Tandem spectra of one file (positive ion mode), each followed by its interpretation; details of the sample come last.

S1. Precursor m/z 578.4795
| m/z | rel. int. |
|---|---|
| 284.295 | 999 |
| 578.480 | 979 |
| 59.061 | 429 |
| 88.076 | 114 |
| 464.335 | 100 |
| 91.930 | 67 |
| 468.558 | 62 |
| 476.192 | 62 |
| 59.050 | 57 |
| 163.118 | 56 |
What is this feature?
By mass alone: 88.076 C4H10NO+, 59.061 C2H7N2+, 59.050 C3H7O+. Observed at 389 s.

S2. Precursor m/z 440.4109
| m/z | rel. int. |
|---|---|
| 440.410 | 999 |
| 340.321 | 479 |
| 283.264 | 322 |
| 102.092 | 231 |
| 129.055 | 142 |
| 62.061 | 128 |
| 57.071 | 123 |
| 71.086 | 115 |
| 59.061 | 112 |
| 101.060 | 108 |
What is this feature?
C27H54NO3+; most likely C27H53NO3 as [M+H]+. No structure assigned. This scan alone may not settle the call. (p = 0.89). Observed at 389 s.
Ranked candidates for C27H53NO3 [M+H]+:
- 0.18 CCCCCCCCCCCCCCCC(=O)OCCN1C(C)(C)CC(O)CC1(C)C (in silico)
- 0.82 none of these

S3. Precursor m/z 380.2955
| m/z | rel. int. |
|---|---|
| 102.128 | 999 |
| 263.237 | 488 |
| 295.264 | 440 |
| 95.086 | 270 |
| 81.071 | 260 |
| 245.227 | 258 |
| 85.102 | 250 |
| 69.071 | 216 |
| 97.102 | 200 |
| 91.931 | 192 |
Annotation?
By mass alone: 102.128 C6H16N+, 95.086 C7H11+, 81.071 C6H9+. Observed at 390 s.

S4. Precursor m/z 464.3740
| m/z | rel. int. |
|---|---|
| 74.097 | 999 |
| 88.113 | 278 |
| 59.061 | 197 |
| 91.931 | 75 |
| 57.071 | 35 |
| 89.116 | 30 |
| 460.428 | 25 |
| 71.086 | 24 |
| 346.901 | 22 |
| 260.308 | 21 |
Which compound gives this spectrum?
Ion formula probably C28H50NO4+. This scan alone may not settle the call. (p = 0.83). Observed at 392 s.

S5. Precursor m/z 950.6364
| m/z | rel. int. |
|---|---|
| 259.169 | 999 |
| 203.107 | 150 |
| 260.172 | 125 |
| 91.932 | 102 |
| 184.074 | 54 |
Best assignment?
Fragments: 259.169 C17H23O2+, 203.107 C13H15O2+. Ion formula probably C56H88NO11+. (p = 0.51). Observed at 392 s.

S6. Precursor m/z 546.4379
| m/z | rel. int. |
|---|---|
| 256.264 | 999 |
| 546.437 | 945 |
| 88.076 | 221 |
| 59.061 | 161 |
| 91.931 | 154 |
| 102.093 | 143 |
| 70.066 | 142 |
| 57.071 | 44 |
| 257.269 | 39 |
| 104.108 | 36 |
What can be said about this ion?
The ion is C30H60NO7+. Likely class: Fatty Acyls. This scan alone may not settle the call. (p = 0.91). Observed at 395 s.

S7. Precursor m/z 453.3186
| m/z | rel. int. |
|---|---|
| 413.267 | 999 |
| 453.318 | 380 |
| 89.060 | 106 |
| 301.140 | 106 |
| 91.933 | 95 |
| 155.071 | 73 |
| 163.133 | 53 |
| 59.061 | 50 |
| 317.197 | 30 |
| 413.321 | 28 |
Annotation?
Ion formula probably C24H46NaO6+. This scan alone may not settle the call. Some main peaks are unassigned, so the spectrum may be mixed. Observed at 399 s.

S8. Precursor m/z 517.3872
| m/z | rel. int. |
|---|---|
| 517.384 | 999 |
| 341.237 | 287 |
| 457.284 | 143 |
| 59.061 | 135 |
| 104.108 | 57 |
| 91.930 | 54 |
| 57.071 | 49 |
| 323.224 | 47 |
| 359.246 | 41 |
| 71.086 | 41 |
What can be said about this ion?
By mass alone: 104.108 C5H14NO+, 59.061 C2H7N2+, 57.071 C4H9+. Possible markers: 104.108 (choline). Observed at 400 s.

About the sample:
Source: Homo sapiens
Mass spectrometer: Q-Exactive
Study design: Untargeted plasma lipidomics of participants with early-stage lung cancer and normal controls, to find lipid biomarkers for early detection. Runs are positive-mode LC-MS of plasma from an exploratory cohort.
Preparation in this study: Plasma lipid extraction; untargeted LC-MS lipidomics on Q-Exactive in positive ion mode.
Method: positive mode LC-MS, Q-Exactive
Material: plasma
Clinical group: early-stage lung cancer
Title: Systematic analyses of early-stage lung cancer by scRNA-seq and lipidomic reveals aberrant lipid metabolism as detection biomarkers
